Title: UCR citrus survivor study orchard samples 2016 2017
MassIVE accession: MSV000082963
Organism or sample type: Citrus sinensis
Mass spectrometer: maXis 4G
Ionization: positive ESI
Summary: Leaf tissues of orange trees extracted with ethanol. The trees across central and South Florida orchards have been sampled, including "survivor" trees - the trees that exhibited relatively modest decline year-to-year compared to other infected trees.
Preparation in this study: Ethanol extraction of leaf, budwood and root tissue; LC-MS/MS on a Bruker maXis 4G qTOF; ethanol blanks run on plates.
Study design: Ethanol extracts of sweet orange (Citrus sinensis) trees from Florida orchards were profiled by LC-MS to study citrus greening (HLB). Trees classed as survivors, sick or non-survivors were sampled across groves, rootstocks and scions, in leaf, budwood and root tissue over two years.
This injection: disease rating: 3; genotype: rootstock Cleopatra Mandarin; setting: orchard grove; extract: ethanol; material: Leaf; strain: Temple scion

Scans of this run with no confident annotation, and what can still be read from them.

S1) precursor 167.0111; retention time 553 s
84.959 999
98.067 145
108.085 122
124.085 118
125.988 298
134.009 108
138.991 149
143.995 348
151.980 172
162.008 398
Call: Reads as inorganic or metal-containing ion. Confidence 0.80.

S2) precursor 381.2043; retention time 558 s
201.056 37
215.032 60 C12H7O4+
245.078 30
257.080 236 C15H13O4+
271.095 112 C16H15O4+
313.143 999 C19H21O4+ loss of C5H8
314.144 156
315.145 30
381.204 82 C24H29O4+ precursor
Call: Ion C24H29O4+, likely [M+H]+ of C24H28O4; structure open. Class: Coumarins and derivatives. Confidence 0.86.
Possible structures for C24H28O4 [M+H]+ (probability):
- Ponfolin, C=CC(C)(C)Oc1c2c(c(C(C)(C)C=C)c3oc(=O)ccc13)OC(C)(C)C=C2: 48%
- Clausarin, C=CC(C)(C)c1cc2c(O)c3c(c(C(C)(C)C=C)c2oc1=O)OC(C)(C)C=C3: 6%
- none of these: 46%

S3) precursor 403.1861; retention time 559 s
319.092 75 C18H16NaO4+ loss of C6H12
327.884 80
334.066 53
334.113 415
335.121 769 C19H20NaO4+ loss of C5H8
335.352 46
336.129 109
342.908 46
365.926 42
403.187 999 C24H28NaO4+ precursor
Call: Ion C24H28NaO4+, likely [M+Na]+ of C24H28O4; structure open. Another ion of the same compound would help confirm this. Confidence 0.81.

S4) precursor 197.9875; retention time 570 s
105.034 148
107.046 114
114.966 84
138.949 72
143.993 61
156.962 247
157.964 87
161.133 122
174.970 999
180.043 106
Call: Reads as inorganic or metal-containing ion. This scan alone may not settle the call. Confidence 0.74.

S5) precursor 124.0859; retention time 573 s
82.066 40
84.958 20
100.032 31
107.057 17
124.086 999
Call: Best ion formula, uncertain: C6H10N3+.

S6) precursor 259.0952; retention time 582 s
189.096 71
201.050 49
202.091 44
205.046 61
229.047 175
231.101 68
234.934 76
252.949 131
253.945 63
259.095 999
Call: Best ion formula, uncertain: C15H15O4+.

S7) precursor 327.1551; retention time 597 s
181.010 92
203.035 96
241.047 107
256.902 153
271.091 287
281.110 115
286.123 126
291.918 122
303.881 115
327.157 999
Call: Precursor loses C2H6O to 281.110, C4H8 to 271.091.

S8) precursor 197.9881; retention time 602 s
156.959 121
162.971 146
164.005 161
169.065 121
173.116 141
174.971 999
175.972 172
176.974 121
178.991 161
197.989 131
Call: Reads as inorganic or metal-containing ion. Confidence 0.80.

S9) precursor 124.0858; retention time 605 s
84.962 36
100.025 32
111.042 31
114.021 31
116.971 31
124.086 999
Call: Best ion formula, uncertain: C6H10N3+. This scan alone may not settle the call.

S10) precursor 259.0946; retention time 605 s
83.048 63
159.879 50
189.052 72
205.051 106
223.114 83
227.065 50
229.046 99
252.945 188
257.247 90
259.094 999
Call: Ion formula C15H15O4+; adduct and structure open. This scan alone may not settle the call.

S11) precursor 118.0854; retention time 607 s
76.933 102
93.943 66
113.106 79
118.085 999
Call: Best ion formula, uncertain: C5H12NO2+.

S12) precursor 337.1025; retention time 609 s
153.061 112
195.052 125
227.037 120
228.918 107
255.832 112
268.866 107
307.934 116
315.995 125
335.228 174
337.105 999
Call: Best ion formula, uncertain: C18H18NaO5+. This scan alone may not settle the call. Some main peaks are unassigned, so the spectrum may be mixed.

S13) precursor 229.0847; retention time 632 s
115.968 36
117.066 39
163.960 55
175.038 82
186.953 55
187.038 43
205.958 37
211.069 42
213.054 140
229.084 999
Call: Best ion formula, uncertain: C14H13O3+.

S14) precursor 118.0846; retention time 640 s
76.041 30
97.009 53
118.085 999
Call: Reads as inorganic or metal-containing ion. This scan alone may not settle the call. Confidence 0.66.

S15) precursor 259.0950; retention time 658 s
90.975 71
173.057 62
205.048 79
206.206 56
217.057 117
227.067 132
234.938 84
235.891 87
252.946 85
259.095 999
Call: Ion formula C15H15O4+; adduct and structure open. This scan alone may not settle the call.
